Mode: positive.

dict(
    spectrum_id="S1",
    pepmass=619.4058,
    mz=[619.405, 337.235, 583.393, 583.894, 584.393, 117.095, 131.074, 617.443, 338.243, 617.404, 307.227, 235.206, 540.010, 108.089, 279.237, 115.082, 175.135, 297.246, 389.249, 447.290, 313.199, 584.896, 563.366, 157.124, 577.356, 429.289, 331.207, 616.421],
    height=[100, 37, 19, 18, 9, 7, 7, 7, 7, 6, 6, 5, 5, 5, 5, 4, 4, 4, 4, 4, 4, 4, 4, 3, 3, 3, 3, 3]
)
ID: Losses from the precursor: 2 H2O to 583.393. No confident formula. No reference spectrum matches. RT 495 s.

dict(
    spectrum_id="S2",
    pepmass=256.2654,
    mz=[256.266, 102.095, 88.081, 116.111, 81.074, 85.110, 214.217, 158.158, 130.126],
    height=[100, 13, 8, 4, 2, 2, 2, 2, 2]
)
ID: Ion formula probably C16H34NO+. This scan alone may not settle the call. RT 474 s.

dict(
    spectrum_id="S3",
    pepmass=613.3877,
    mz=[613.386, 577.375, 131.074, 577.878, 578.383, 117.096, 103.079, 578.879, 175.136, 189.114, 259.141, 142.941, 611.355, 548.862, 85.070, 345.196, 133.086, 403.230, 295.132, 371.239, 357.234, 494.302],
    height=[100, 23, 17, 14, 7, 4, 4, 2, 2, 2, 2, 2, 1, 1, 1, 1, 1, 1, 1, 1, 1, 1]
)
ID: Ion formula probably C28H58N2O10P+. Another ion of the same compound would help confirm this. RT 434 s.

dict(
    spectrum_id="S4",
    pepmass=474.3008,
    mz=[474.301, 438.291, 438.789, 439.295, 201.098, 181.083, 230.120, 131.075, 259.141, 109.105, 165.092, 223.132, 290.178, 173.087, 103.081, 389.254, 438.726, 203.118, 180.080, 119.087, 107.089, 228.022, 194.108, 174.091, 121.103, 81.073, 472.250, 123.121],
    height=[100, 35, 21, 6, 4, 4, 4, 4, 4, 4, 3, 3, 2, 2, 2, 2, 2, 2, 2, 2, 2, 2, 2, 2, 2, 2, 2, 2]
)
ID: No confident formula. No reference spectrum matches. RT 426 s.

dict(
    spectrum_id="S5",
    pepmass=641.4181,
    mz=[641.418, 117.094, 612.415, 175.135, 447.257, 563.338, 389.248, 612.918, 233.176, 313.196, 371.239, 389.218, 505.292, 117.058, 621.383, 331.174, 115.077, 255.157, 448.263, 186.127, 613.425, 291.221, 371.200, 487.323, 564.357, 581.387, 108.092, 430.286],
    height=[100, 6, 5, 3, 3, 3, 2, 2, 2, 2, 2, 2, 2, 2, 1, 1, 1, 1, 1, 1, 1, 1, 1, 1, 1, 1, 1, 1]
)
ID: Losses from the precursor: CO to 613.425. No confident formula. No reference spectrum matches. RT 495 s.

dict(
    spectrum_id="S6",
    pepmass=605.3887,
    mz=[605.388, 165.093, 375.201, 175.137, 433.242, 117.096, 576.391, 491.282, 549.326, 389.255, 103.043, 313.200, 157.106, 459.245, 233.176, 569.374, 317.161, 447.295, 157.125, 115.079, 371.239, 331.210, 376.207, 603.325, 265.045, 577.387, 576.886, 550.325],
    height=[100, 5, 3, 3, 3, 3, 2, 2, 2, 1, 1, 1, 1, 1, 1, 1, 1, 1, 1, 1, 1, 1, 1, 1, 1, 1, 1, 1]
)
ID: Losses from the precursor: 2 H2O to 569.374. No confident formula. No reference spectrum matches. RT 468 s.

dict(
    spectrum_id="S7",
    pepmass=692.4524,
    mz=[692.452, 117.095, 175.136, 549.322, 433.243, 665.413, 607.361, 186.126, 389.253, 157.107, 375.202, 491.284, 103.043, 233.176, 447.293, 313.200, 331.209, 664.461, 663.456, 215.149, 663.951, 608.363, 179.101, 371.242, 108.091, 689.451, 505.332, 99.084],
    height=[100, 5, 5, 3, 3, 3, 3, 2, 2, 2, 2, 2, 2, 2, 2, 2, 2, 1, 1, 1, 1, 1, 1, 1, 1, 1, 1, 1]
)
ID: Losses from the precursor: CO to 664.461. No confident formula. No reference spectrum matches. RT 504 s.

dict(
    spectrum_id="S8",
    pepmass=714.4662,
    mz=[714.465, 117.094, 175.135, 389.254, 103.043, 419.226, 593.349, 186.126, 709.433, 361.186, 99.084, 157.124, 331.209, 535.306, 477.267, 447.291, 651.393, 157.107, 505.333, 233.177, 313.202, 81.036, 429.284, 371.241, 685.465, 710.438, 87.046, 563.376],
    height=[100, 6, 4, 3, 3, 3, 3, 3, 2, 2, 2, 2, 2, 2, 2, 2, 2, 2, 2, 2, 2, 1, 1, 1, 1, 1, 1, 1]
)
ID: No confident formula. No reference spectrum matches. RT 502 s.

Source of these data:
Organism or sample type: Mus musculus
MS platform: impact
Health: healthy
Method: LC-MS C18 positive ESI, maXis Impact
Treatment: uninfected control
Material: feces
Time: day 49 post-infection
Infection phase: post
Extract: 50% methanol
Latitude and longitude as deposited: 32.84 N, 117.26 W
Repository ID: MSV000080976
